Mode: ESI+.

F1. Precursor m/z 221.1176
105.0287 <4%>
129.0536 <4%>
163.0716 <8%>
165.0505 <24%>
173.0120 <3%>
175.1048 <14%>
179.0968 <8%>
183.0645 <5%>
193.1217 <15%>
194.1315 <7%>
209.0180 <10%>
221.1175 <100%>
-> The ion is C13H17O3+. This scan alone may not settle the call. Retention time: 345 s.

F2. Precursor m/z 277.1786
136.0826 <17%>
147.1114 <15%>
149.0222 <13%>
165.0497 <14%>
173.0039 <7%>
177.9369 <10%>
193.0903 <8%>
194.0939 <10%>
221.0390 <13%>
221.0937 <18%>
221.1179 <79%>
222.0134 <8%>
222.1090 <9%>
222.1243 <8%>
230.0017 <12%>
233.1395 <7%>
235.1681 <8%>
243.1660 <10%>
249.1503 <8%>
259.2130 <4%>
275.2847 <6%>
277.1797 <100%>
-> Tentative composition C17H25O3+. This scan alone may not settle the call. Retention time: 345 s.

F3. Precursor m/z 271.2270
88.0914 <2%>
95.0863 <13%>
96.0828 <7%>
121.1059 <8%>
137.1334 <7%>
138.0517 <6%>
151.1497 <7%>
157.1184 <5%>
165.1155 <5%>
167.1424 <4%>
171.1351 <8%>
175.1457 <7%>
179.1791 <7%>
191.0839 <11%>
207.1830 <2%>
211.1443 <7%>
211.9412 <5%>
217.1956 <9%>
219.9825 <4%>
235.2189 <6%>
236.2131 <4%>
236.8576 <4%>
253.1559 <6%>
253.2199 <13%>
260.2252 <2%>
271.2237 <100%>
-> Tentative composition C16H31O3+. This scan alone may not settle the call. Retention time: 352 s.

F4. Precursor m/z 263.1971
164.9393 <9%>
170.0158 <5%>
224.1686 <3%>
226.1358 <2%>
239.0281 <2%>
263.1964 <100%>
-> Tentative composition C15H28NaO2+. Another ion of the same compound would help confirm this. Retention time: 352 s.

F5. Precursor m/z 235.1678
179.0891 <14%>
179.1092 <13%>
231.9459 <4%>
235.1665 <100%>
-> The ion is C15H23O2+. This scan alone may not settle the call. Retention time: 355 s.

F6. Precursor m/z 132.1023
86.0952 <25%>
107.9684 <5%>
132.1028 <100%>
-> Ion C6H14NO2+, likely [M+H]+ of C6H13NO2; structure open. This scan alone may not settle the call. Retention time: 358 s.
Annotated peaks: 86.0952 C5H12N+; 132.1028 C6H14NO2+ (precursor)
Chance of each structure for C6H13NO2 [M+H]+: Isoleucine, CCC(C)C(N)C(=O)O (0.40); Leucine, CC(C)CC(N)C(=O)O (0.11); Norleucine, CCCCC(N)C(=O)O (0.04); not listed (0.45)

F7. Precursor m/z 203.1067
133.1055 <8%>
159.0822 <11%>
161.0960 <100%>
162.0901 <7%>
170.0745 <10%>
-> Ion C13H15O2+, likely [M+H]+ of C13H14O2; structure open. Retention time: 366 s.
Annotated peaks: 161.0960 C11H13O+
Chance of each structure for C13H14O2 [M+H]+: octadecanoyl-[ACP], C=C(C)C1Cc2cc(C(C)=O)ccc2O1 (0.30); CC(=O)c1ccc2c(c1)C=CC(C)(C)O2 (0.07); (2,6-dimethyl-3-propa-1,2-dienylphenyl) acetate, C=C=Cc1ccc(C)c(OC(C)=O)c1C (0.05); not listed (0.58)

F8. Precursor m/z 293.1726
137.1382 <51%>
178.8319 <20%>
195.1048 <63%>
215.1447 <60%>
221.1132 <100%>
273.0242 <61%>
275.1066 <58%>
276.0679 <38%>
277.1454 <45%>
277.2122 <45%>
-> Tentative composition C17H25O4+. This scan alone may not settle the call. Retention time: 368 s.

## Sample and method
Species: Staphylococcus epidermidis
Acquired on: maXis
Study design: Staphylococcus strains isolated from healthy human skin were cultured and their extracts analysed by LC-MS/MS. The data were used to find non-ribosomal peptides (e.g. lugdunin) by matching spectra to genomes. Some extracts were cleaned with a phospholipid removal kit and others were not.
This injection: setting: healthy human skin isolate; extract: methanol; material: bacterial culture supernatant extract; medium: Tryptic Soy Broth
Dataset: Staphylococcus healthy skin isolates
Accession: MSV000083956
